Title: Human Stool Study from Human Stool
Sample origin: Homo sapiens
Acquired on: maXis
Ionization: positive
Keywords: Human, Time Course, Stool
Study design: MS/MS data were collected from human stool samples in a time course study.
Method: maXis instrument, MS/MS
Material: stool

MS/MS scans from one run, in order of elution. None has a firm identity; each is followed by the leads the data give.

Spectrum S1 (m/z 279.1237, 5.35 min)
103.055 | 85 [C8H7+]
104.060 | 77
105.069 | 494 [C8H9+]
106.074 | 110
117.070 | 69 [C9H9+]
125.025 | 141 [C6H5O3+]
131.050 | 129 [C9H7O+]
132.058 | 50
135.044 | 120 [C8H7O2+]
140.097 | 54
141.070 | 77 [C11H9+]
142.070 | 77
145.061 | 116
145.086 | 57 [C7H13O3+]
148.029 | 51
149.060 | 999 [C9H9O2+]
150.062 | 94
153.082 | 50
162.056 | 65
166.950 | 54
169.078 | 89
180.098 | 57
187.110 | 75 [C13H15O+]
204.068 | 86
232.072 | 85
255.093 | 50
261.113 | 385 [C15H17O4+]
279.124 | 61 [C15H19O5+ (precursor)]
Assignment: Best ion formula, uncertain: C15H19O5+.

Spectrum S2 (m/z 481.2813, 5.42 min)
133.100 | 390 [C10H13+]
145.102 | 514 [C11H13+]
147.118 | 419 [C11H15+]
161.133 | 575 [C12H17+]
171.115 | 517 [C13H15+]
173.131 | 449 [C13H17+]
187.149 | 855 [C14H19+]
197.133 | 485 [C15H17+]
203.107 | 529 [C13H15O2+]
233.154 | 590 [C15H21O2+]
243.138 | 745 [C16H19O2+]
245.154 | 442 [C16H21O2+]
257.154 | 473 [C17H21O2+]
259.170 | 436 [C17H23O2+]
263.179 | 393 [C20H23+]
273.183 | 602 [C18H25O2+]
281.189 | 389
303.161 | 381 [C18H23O4+]
309.185 | 765
315.232 | 795 [C21H31O2+]
325.216 | 407
327.194 | 651
339.232 | 490 [C23H31O2+]
349.217 | 382 [C24H29O2+]
369.205 | 439 [C23H29O4+]
375.251 | 999 [C23H35O4+]
385.239 | 454 [C24H33O4+]
445.259 | 487 [C26H37O6+]
Assignment: Best ion formula, uncertain: C26H41O8+.

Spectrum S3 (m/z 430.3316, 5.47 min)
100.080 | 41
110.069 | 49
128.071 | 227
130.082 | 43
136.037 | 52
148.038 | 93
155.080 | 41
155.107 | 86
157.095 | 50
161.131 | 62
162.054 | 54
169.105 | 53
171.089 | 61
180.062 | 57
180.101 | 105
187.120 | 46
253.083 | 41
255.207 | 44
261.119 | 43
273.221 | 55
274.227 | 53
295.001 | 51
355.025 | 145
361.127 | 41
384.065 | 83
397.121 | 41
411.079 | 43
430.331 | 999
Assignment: Composition C27H44NO3+; not identified further. This scan alone may not settle the call.

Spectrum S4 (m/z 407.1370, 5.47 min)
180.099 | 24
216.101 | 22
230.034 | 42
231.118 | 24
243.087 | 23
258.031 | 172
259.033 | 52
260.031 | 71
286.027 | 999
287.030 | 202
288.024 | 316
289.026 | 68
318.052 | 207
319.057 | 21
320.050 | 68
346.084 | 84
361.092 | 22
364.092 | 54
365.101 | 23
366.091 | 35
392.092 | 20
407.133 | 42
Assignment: [M+H]+ of C20H23ClN2O5, probably Amlodipine metabolite M9, CCOC(=O)c1c(COCCN)nc(C)c(C(=O)OC)c1-c1ccccc1Cl. Much of the strong signal is not assigned to this ion.

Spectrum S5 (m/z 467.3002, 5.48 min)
133.100 | 416 [C10H13+]
145.101 | 542 [C11H13+]
147.115 | 357 [C11H15+]
157.101 | 479 [C12H13+]
159.117 | 693 [C12H15+]
161.131 | 764 [C12H17+]
171.116 | 896 [C13H15+]
173.132 | 893 [C13H17+]
185.132 | 359 [C14H17+]
187.148 | 999 [C14H19+]
197.130 | 625 [C15H17+]
201.164 | 430 [C15H21+]
203.142 | 381 [C14H19O+]
213.127 | 484 [C15H17O+]
213.162 | 475 [C16H21+]
225.127 | 357 [C16H17O+]
229.124 | 381 [C15H17O2+]
233.153 | 877 [C15H21O2+]
243.137 | 583 [C16H19O2+]
257.154 | 408
301.253 | 441 [C21H33O+]
303.158 | 648
313.216 | 389
331.226 | 480 [C21H31O3+]
361.272 | 777 [C23H37O3+]
373.238 | 362 [C23H33O4+]
389.270 | 531 [C24H37O4+]
413.276 | 358
Assignment: Best ion formula, uncertain: C26H43O7+.

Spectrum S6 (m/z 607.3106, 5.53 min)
124.076 | 82 [C7H10NO+]
126.057 | 73 [C6H8NO2+]
134.099 | 76
136.078 | 67
155.072 | 67
164.032 | 86
180.101 | 999 [C10H14NO2+]
181.105 | 146
216.095 | 65
257.163 | 124
285.110 | 78
301.152 | 73
303.170 | 412 [C17H23N2O3+]
304.173 | 132
305.134 | 70
315.134 | 131 [C17H19N2O4+]
316.137 | 112 [C14H22NO7+]
329.113 | 112
330.118 | 103
346.163 | 68
358.175 | 68 [C19H24N3O4+]
383.074 | 73
389.089 | 64
454.193 | 97 [C24H28N3O6+]
481.203 | 80
483.191 | 95 [C24H27N4O7+]
587.209 | 68
605.311 | 129
Assignment: Likely formula C33H42N4O7 ([M+H]+, ion C33H43N4O7+). This scan alone may not settle the call.

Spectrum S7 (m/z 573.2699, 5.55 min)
126.091 | 29
130.065 | 988 [C9H8N+]
131.068 | 115
155.074 | 27
166.087 | 48 [C9H12NO2+]
180.101 | 50 [C10H14NO2+]
259.108 | 50 [C14H15N2O3+]
273.125 | 69
299.103 | 66 [C16H15N2O4+]
301.118 | 115 [C16H17N2O4+]
317.113 | 212 [C16H17N2O5+]
318.116 | 63
319.128 | 228 [C16H19N2O5+]
320.135 | 50
384.192 | 73
398.205 | 72 [C22H28N3O4+]
399.203 | 31
408.193 | 76
426.202 | 369
427.206 | 87
442.196 | 28
444.213 | 999
445.215 | 351
446.219 | 55
452.146 | 31
536.111 | 38
538.088 | 42
554.115 | 35
Assignment: Best ion formula, uncertain: C32H37N4O6+.

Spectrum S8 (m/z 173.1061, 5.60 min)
78.926 | 24
91.056 | 18 [C7H7+]
92.055 | 18
100.126 | 19
102.049 | 19
103.054 | 59 [C8H7+]
104.055 | 46
105.069 | 78 [C8H9+]
116.050 | 42 [C8H6N+]
117.057 | 63
120.080 | 58 [C8H10N+]
130.026 | 18
130.064 | 156 [C9H8N+]
131.073 | 48
132.084 | 34
133.074 | 24 [C8H9N2+]
142.049 | 25
143.060 | 36 [C9H7N2+]
144.078 | 23
146.095 | 124 [C10H12N+]
147.094 | 20
157.076 | 157 [C10H9N2+]
158.083 | 200
159.088 | 32
162.122 | 18
171.063 | 19
171.088 | 103
173.107 | 999 [C11H13N2+ (precursor)]
Assignment: Best ion formula, uncertain: C11H13N2+.

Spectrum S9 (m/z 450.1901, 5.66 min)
107.049 | 205 [C7H7O+]
110.071 | 118
121.065 | 60 [C8H9O+]
128.069 | 215 [C6H10NO2+]
129.074 | 66
133.064 | 500 [C9H9O+]
134.066 | 55
136.040 | 87 [C7H6NO2+]
154.049 | 142 [C7H8NO3+]
156.079 | 100
161.042 | 65
161.130 | 89
162.055 | 68 [C9H8NO2+]
180.099 | 142
255.210 | 72
268.095 | 411 [C16H14NO3+]
269.099 | 113
273.221 | 80
286.107 | 999 [C16H16NO4+]
287.110 | 240
325.153 | 106
327.133 | 122
329.114 | 56 [C22H17O3+]
407.301 | 51
429.317 | 49
430.329 | 702
431.333 | 363
432.336 | 74
Assignment: Best ion formula, uncertain: C26H28NO6+.

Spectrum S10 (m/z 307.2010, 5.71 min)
105.069 | 28
107.073 | 33
108.080 | 32
109.088 | 26
110.096 | 22
119.085 | 20
120.079 | 26
121.087 | 46 [C5H13O3+]
122.096 | 623 [C8H12N+]
123.100 | 89
126.091 | 75 [C7H12NO+]
136.114 | 77 [C9H14N+]
138.090 | 36
164.105 | 203 [C10H14NO+]
165.096 | 36
173.090 | 29
180.101 | 104 [C10H14NO2+]
181.105 | 60
182.117 | 999 [C10H16NO2+]
183.119 | 86
184.121 | 23
220.128 | 32
247.180 | 198 [C15H23N2O+]
248.180 | 66
Assignment: Best ion formula, uncertain: C17H27N2O3+.

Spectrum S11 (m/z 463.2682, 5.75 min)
107.085 | 495 [C8H11+]
119.083 | 360
123.117 | 336 [C9H15+]
133.101 | 560 [C10H13+]
135.080 | 325 [C9H11O+]
136.040 | 948
145.098 | 341
154.048 | 571
155.084 | 363 [C12H11+]
161.132 | 620 [C12H17+]
180.100 | 731
185.132 | 379 [C14H17+]
191.104 | 374
229.129 | 314
235.139 | 352
237.167 | 366 [C11H25O5+]
255.214 | 395
279.179 | 414 [C13H27O6+]
296.164 | 999
311.207 | 401 [C14H31O7+]
313.181 | 336 [C20H25O3+]
371.255 | 420 [C24H35O3+]
395.253 | 599
426.298 | 509
428.085 | 653
444.311 | 498
446.099 | 376
461.219 | 395
Assignment: Best ion formula, uncertain: C26H39O7+.

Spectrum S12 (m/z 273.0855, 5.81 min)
92.045 | 116
120.045 | 169 [C7H6NO+]
122.057 | 83
131.084 | 102 [C10H11+]
155.059 | 86 [C10H7N2+]
156.068 | 76
157.074 | 79
158.091 | 83
171.092 | 277 [C11H11N2+]
172.089 | 83
182.057 | 275
183.057 | 99
183.089 | 102
184.065 | 363
187.086 | 119 [C11H11N2O+]
199.086 | 447 [C12H11N2O+]
200.085 | 77
211.082 | 148
212.059 | 93
227.079 | 472 [C13H11N2O2+]
228.084 | 120
229.092 | 78
240.051 | 313
241.062 | 77 [C13H9N2O3+]
255.075 | 999 [C14H11N2O3+]
256.079 | 363
257.092 | 143
273.082 | 79
Assignment: Likely formula C14H12N2O4 ([M+H]+, ion C14H13N2O4+).

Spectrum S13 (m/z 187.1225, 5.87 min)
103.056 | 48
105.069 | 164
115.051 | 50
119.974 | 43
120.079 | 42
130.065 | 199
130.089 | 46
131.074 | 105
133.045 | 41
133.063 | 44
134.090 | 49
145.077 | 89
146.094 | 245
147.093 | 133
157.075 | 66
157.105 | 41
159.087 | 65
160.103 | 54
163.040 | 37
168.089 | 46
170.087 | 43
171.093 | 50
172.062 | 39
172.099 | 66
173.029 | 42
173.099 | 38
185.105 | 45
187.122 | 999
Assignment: Best ion formula, uncertain: C12H15N2+.

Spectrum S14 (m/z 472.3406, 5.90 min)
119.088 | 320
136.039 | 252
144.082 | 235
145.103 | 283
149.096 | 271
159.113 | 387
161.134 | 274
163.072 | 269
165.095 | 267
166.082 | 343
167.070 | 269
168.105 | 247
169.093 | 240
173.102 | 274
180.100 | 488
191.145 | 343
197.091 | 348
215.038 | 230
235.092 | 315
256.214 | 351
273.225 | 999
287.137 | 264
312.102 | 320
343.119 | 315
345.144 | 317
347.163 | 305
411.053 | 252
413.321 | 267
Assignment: Best ion formula, uncertain: C29H46NO4+. This scan alone may not settle the call. Much of the strong signal is not assigned to this ion.

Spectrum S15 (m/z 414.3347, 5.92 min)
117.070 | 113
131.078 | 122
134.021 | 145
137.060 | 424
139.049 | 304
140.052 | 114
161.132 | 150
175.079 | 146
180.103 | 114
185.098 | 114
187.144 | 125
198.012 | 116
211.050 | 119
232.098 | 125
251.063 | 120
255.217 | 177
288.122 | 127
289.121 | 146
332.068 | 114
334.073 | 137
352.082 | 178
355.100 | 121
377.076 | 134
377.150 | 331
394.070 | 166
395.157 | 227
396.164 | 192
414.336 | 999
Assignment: Best ion formula, uncertain: C27H44NO2+. This scan alone may not settle the call. Much of the strong signal is not assigned to this ion.
